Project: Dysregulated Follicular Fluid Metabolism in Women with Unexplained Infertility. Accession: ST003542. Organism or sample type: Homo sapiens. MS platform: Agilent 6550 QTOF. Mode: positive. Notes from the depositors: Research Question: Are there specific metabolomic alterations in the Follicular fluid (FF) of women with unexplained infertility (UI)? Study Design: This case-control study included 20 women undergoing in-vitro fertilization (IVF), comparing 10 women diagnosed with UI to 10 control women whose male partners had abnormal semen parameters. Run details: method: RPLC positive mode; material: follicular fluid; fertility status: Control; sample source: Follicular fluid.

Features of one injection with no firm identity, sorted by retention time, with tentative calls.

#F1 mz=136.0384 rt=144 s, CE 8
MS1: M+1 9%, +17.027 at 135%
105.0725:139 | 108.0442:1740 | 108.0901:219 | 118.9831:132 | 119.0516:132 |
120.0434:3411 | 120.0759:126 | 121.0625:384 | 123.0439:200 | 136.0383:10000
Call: Ion formula C7H6NO2+; adduct and structure open.

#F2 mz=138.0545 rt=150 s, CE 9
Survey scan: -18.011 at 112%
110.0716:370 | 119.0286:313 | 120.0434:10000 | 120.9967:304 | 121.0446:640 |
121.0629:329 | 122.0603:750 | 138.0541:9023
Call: Tentative formulas, best first: C7H8NO2+ 0.90. The first would be C7H7NO2 as [M+H]+. Precursor loses H2O to 120.0434.

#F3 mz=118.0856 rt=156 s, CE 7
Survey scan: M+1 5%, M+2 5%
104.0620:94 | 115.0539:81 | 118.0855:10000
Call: Best ion formula, uncertain: C5H12NO2+. This scan alone may not settle the call.

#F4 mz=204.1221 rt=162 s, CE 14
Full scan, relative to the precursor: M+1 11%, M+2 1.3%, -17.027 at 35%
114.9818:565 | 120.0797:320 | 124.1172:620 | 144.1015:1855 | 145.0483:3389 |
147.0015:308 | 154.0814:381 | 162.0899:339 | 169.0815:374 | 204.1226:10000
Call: Best ion formula, uncertain: C9H18NO4+. Confidence 0.81.
Peak assignments: 204.1226 C9H18NO4+ precursor; 145.0483 C6H9O4+; 144.1015 C7H14NO2+; 120.0797 C8H10N+

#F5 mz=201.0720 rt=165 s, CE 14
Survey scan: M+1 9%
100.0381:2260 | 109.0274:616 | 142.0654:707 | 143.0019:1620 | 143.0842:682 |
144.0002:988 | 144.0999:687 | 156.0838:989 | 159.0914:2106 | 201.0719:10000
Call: Low-mass fragments fit 143.0842 C11H11+.

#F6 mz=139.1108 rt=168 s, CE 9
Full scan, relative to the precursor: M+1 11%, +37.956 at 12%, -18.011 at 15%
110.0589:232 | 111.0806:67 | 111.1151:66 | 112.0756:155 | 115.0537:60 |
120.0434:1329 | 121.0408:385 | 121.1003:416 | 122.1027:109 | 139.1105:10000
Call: Best ion formula, uncertain: C9H15O+.

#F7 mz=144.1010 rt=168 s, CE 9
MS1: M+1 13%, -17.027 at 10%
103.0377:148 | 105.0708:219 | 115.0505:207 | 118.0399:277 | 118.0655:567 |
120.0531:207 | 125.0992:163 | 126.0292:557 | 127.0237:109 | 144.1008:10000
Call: Best ion formula, uncertain: C7H14NO2+.

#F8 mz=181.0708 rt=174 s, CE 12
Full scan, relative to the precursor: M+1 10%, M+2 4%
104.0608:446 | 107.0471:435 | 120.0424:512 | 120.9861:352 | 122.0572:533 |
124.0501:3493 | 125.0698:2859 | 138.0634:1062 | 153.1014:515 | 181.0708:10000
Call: Ion C7H9N4O2+, likely [M+H]+ of C7H8N4O2; structure open. Confidence 0.78.
Ranked candidates for C7H8N4O2 [M+H]+: Paraxanthine, Cn1c(O)nc2ncn(C)c2c1=O 25%; Theophylline, Cn1c(=O)c2[nH]cnc2n(C)c1=O 13%; Cn1c2ncnc-2c(O)n(C)c1=O 12%; none of these 50%
Peak assignments: 181.0708 C7H9N4O2+ precursor; 125.0698 C6H9N2O+; 124.0501 C5H6N3O+; 122.0572 C5H6N4+•; 120.0424 C5H4N4+•; 107.0471 C5H5N3+•

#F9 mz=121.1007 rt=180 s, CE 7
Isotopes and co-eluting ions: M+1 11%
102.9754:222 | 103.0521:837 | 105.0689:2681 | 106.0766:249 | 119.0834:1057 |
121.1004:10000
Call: Ion formula C9H13+; adduct and structure open. This scan alone may not settle the call. Confidence 0.97.
Ranked candidates: 2,6-dimethylhept-5-en-3-yn-2-ol, CC(C)=CC#CC(C)(C)O as [M+H-H2O]+ 4%; 1,2,4-Trimethylbenzene, Cc1ccc(C)c(C)c1 as [M+H]+ 4%; 2-methylocta-3,5,7-trien-2-ol, C=CC=CC=CC(C)(C)O as [M+H-H2O]+ 3%; none of these 89%
Peak assignments: 121.1004 C9H13+ precursor; 105.0689 C8H9+

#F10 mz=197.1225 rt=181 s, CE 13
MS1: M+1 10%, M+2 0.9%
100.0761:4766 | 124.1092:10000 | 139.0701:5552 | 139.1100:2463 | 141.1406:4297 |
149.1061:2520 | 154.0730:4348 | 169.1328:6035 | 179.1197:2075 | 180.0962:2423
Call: Precursor loses NH3 to 180.0962.

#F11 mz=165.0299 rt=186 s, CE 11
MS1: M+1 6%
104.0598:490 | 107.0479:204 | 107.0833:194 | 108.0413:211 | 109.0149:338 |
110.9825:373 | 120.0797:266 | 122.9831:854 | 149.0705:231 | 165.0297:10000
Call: Precursor loses C3H6 to 122.9831.

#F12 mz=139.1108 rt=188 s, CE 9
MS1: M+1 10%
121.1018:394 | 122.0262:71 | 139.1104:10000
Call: Ion formula C9H15O+; adduct and structure open. This scan alone may not settle the call.

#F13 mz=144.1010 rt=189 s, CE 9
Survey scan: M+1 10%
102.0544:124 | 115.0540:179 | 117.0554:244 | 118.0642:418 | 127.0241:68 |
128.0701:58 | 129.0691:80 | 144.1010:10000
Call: Ion formula C7H14NO2+; adduct and structure open. This scan alone may not settle the call.

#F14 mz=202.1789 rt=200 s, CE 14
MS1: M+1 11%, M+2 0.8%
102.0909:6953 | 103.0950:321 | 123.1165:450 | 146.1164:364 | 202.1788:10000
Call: Likely 4-Hydroxy-1-(2-hydroxyethyl)-2,2,6,6-tetramethylpiperidine, CC1(C)CC(O)CC(C)(C)N1CCO (C11H23NO2, [M+H]+). Confidence 0.71.
Ranked candidates for C11H23NO2 [M+H]+: 4-Hydroxy-1-(2-hydroxyethyl)-2,2,6,6-tetramethylpiperidine, CC1(C)CC(O)CC(C)(C)N1CCO 71%; 1-(2-hydroxyethyl)-2,2,5,6-tetramethylpiperidin-4-ol, CC1C(O)CC(C)(C)N(CCO)C1C 3%; none of these 26%
Peak assignments: 202.1788 C11H24NO2+ precursor; 146.1164 C7H16NO2+; 123.1165 C9H15+; 102.0909 C5H12NO+

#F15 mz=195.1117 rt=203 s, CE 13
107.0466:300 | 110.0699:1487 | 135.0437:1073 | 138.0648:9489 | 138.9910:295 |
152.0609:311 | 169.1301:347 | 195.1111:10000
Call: Low-mass fragments fit 138.0648 C6H8N3O+. The spectrum may be mixed.

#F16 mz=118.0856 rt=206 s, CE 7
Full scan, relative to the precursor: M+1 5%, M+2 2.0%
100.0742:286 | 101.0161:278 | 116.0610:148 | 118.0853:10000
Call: Ion formula C5H12NO2+; adduct and structure open.

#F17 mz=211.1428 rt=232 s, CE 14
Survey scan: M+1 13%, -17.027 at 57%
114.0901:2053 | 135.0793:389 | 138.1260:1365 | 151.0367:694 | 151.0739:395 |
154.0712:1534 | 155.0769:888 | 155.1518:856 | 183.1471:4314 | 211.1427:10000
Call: [M+H]+ of C11H18N2O2; a weak lead is Cyclo(proline-leucine), CC(C)CC1NC(=O)C2CCCN2C1=O or something close to it. Confidence 0.57.
Ranked candidates for C11H18N2O2 [M+H]+: Cyclo(proline-leucine), CC(C)CC1NC(=O)C2CCCN2C1=O 57%; CCCC1NC(=O)C2CC(C)CN2C1=O 4%; CCCCC1NC(=O)C2CCCN2C1=O 4%; none of these 35%
Peak assignments: 211.1427 C11H19N2O2+ precursor; 183.1471 C10H19N2O+; 151.0739 C9H11O2+; 138.1260 C9H16N+; 135.0793 C9H11O+; 114.0901 C6H12NO+

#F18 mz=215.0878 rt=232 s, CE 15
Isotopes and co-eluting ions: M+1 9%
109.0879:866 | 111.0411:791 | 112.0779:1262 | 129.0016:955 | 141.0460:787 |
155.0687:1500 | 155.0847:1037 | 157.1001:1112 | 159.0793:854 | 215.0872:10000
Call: Low-mass fragments fit 157.1001 C12H13+, 155.0847 C12H11+.

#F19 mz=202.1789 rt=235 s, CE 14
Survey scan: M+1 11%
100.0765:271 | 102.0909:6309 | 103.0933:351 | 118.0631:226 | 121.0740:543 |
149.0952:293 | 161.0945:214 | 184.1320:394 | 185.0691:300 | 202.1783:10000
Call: Tentatively 4-Hydroxy-1-(2-hydroxyethyl)-2,2,6,6-tetramethylpiperidine, CC1(C)CC(O)CC(C)(C)N1CCO (C11H23NO2, [M+H]+). Class: Piperidines. This scan alone may not settle the call. Confidence 0.66.
Ranked candidates for C11H23NO2 [M+H]+: 4-Hydroxy-1-(2-hydroxyethyl)-2,2,6,6-tetramethylpiperidine, CC1(C)CC(O)CC(C)(C)N1CCO 66%; 1-(2-hydroxyethyl)-2,2,5,6-tetramethylpiperidin-4-ol, CC1C(O)CC(C)(C)N(CCO)C1C 3%; none of these 31%
Peak assignments: 202.1783 C11H24NO2+ precursor; 102.0909 C5H12NO+

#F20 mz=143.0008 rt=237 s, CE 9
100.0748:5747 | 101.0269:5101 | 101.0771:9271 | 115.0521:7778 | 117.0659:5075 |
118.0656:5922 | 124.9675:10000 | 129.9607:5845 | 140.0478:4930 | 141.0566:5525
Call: Not annotated.

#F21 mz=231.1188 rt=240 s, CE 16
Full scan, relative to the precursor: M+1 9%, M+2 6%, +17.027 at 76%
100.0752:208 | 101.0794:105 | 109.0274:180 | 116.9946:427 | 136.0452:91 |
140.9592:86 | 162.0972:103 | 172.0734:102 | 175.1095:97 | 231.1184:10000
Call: Unknown.

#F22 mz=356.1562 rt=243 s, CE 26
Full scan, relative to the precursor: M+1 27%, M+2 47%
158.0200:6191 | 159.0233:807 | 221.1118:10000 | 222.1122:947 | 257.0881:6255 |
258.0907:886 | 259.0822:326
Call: Tentative formulas, best first: C13H27ClN3O6+ 0.10.

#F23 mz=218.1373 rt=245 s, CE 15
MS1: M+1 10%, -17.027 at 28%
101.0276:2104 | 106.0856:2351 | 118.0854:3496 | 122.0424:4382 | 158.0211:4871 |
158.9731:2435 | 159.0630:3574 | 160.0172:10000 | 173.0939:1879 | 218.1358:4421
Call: Best ion formula, uncertain: C10H20NO4+. Some main peaks are unassigned, so the spectrum may be mixed.

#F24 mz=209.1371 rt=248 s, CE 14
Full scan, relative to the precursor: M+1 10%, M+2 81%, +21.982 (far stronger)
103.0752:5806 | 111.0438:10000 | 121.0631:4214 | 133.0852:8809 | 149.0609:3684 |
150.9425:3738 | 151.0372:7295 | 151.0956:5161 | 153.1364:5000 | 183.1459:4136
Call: Low-mass fragments fit 133.0852 C6H13O3+, 103.0752 C5H11O2+. Often a marker: 133.0852 (polyethylene glycol unit); isomers are possible.

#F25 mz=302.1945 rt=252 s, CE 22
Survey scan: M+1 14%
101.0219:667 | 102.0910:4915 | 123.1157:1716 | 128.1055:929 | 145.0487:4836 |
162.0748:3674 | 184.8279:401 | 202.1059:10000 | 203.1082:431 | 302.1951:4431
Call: Tentatively CC1(C)CC(O)CC(C)(C)N1CCOC(=O)CCC(=O)O (C15H27NO5, [M+H]+). Confidence 0.70.
Ranked candidates for C15H27NO5 [M+H]+: CC1(C)CC(O)CC(C)(C)N1CCOC(=O)CCC(=O)O 70%; none of these 30%
Peak assignments: 302.1951 C15H28NO5+ precursor; 202.1059 C9H16NO4+; 162.0748 C6H12NO4+; 145.0487 C6H9O4+; 128.1055 C7H14NO+; 123.1157 C9H15+; 102.0910 C5H12NO+; 101.0219 C4H5O3+

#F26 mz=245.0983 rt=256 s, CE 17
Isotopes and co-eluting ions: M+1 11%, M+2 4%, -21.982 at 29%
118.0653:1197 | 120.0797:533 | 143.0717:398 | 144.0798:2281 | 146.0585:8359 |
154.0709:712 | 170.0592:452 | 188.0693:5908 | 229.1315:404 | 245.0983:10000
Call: Low-mass fragments fit 120.0797 C8H10N+.

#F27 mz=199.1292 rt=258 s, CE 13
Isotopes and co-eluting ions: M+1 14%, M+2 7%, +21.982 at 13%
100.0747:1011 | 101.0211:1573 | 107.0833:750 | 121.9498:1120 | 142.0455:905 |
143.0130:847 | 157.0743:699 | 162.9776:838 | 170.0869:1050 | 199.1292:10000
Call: No annotation.

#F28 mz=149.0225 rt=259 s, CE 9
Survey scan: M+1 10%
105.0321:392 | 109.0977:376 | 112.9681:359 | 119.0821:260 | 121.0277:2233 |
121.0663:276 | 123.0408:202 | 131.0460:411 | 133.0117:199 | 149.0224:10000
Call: Best ion formula, uncertain: C8H5O3+. Confidence 0.88.
Peak assignments: 149.0224 C8H5O3+ precursor; 121.0277 C7H5O2+; 105.0321 C7H5O+

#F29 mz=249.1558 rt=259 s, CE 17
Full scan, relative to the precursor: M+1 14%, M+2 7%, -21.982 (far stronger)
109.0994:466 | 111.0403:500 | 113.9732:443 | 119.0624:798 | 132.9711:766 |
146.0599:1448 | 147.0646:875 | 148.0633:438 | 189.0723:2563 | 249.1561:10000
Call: Ion formula C12H22N2NaO2+; adduct and structure open. This ion alone may not settle the call.

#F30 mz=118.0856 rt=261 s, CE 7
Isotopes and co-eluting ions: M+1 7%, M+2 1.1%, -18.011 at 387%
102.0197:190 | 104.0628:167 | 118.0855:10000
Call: Best ion formula, uncertain: C5H12NO2+. This scan alone may not settle the call.

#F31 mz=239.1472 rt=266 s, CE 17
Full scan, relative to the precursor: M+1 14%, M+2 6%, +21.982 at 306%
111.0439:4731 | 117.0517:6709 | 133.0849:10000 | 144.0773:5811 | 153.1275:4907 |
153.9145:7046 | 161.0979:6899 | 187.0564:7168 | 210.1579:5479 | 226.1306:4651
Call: Best ion formula, uncertain: C13H20NO3+. What was isolated is the M+1 isotope of that ion.

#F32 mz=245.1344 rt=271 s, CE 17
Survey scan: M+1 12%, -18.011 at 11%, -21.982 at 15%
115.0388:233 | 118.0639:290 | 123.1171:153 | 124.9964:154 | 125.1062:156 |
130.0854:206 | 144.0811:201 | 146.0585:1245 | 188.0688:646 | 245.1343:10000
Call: Low-mass fragments fit 125.1062 C7H13N2+, 118.0639 C8H8N+.

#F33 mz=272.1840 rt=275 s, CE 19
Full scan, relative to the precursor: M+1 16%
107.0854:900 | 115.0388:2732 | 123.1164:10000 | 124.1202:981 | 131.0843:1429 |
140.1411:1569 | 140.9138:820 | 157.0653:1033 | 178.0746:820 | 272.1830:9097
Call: Best ion formula, uncertain: C14H26NO4+. Confidence 0.67.
Peak assignments: 272.1830 C14H26NO4+ precursor; 131.0843 C10H11+; 123.1164 C9H15+; 115.0388 C5H7O3+; 107.0854 C8H11+

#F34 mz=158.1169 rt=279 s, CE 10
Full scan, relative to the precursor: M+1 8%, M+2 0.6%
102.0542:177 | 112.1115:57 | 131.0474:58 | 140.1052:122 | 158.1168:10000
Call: Ion C8H16NO2+, likely [M+H]+ of C8H15NO2; structure open. Confidence 0.85.
Peak assignments: 158.1168 C8H16NO2+ precursor; 140.1052 C8H14NO+; 112.1115 C7H14N+; 102.0542 C4H8NO2+
